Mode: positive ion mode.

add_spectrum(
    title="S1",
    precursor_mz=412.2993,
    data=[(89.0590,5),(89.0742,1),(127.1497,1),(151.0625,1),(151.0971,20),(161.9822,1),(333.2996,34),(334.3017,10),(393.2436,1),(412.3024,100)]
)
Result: Ion formula probably C21H43NNaO5+. Another ion of the same compound would help confirm this. Estimated probability 0.70. tR 6.1 min.
Assigned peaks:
  412.3024 precursor
  333.2996 C19H41O4+ (loss of C2H2NNaO)
  151.0971 C6H15O4+

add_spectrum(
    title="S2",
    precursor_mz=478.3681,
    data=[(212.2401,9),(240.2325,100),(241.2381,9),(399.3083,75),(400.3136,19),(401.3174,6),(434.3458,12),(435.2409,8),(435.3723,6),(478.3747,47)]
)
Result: Ranked ion formulas (unconfirmed): C32H48NO2+ (68% of fragment height); C25H52NO7+ (72% of fragment height). If right, neutral C32H47NO2, [M+H]+. Under C32H48NO2+: fragment formulas: 434.3458 C30H44NO+, 399.3083 C30H39+, 240.2325 C15H30NO+. tR 6.1 min.

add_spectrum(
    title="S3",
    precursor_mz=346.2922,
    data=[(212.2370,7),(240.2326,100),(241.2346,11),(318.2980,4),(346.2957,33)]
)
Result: Ion formula probably C19H40NO4+. Estimated probability 0.68. tR 6.0 min.
Assigned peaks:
  346.2957 precursor
  240.2326 C15H30NO+ (loss of C4H10O3)
  212.2370 C14H30N+ (loss of C5H10O4)

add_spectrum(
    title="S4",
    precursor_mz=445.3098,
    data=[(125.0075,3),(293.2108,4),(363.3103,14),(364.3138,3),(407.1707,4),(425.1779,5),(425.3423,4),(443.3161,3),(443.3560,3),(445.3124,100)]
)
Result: Ion formula probably C22H46NaO7+. Another ion of the same compound would help confirm this. tR 6.0 min.

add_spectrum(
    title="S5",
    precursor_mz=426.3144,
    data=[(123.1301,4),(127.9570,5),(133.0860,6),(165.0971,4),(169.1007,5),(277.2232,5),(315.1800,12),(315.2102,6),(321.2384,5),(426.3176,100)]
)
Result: Ion formula probably C22H45NNaO5+. Another ion of the same compound would help confirm this. tR 6.1 min.

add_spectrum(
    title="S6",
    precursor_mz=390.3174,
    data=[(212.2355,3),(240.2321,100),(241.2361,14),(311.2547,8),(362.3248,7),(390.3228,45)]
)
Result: Ion formula probably C21H44NO5+. This scan alone may not settle the call. Estimated probability 0.73. tR 6.0 min.
Candidates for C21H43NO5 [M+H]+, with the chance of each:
  CCCCCCCCCCCCN(C=O)CCOCCOCCOCCO (in silico), p=14%
  none of these, p=86%
Assigned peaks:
  390.3228 precursor
  362.3248 C20H44NO4+ (loss of CO)
  311.2547 C19H35O3+ (loss of C2H9NO2)
  240.2321 C15H30NO+ (loss of C6H14O4)

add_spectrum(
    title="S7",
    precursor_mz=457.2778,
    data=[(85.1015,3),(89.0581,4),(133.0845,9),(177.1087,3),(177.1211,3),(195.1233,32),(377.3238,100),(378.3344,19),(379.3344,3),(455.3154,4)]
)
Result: [M+H]+ of C21H44O8S; a weak lead is CCCCCCCCCCCCCOCCOCCOCCOCCOS(=O)(=O)O or something close to it. Estimated probability 0.61. tR 6.1 min.
Candidates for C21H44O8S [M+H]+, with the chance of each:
  CCCCCCCCCCCCCOCCOCCOCCOCCOS(=O)(=O)O, p=61%
  none of these, p=39%
Assigned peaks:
  377.3238 C21H45O5+ (loss of SO3)
  195.1233 C8H19O5+
  133.0845 C6H13O3+

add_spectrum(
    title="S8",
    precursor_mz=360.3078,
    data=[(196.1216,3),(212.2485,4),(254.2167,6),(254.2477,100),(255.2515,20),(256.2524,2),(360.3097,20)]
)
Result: Ion C20H42NO4+, likely [M+H]+ of C20H41NO4; structure open. This scan alone may not settle the call. Estimated probability 0.83. tR 6.1 min.
Candidates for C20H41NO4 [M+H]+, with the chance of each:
  CCCCCCCCCCCCCC(=O)NCCOCCOCCO (in silico), p=13%
  none of these, p=87%
Assigned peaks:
  360.3097 precursor
  254.2477 C16H32NO+ (loss of C4H10O3)

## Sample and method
Sample origin: Homo sapiens
MS platform: maXis
Preparation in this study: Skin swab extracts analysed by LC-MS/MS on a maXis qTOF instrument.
Material: skin swab extract
Title: skin swabs
Accession: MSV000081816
